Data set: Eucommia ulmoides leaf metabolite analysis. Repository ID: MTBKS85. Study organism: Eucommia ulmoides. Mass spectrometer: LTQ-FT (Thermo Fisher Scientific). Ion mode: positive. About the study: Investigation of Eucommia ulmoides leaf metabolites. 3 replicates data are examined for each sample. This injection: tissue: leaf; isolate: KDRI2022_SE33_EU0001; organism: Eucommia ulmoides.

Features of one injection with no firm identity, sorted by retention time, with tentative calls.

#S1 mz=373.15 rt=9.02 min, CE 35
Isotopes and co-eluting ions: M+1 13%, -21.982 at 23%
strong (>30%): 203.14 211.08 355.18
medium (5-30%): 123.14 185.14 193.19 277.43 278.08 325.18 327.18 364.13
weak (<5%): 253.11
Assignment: Best ion formula, uncertain: C15H26NaO9+. This spectrum alone may not be enough to confirm it.

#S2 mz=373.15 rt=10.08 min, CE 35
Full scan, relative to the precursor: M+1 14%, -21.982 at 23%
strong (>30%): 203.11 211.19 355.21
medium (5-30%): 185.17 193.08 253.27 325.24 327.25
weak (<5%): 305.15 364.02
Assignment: Best ion formula, uncertain: C15H26NaO9+. This spectrum alone may not be enough to confirm it.

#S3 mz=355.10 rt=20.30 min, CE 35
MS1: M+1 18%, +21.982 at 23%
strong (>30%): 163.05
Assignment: Best ion formula, uncertain: C16H19O9+. This spectrum alone may not be enough to confirm it. Confidence 0.60.
Possible structures for C16H18O9 [M+H]+ (probability): Chlorogenic Acid, O=C(C=Cc1ccc(O)c(O)c1)OC1CC(O)(C(=O)O)CC(O)C1O, p=0.29 | Cryptochlorogenic acid, O=C(C=Cc1ccc(O)c(O)c1)OC1C(O)CC(O)(C(=O)O)CC1O, p=0.07 | 1-Caffeoylquinic acid, O=C(C=Cc1ccc(O)c(O)c1)OC1(C(=O)O)CC(O)C(O)C(O)C1, p=0.05 | not listed, p=0.59
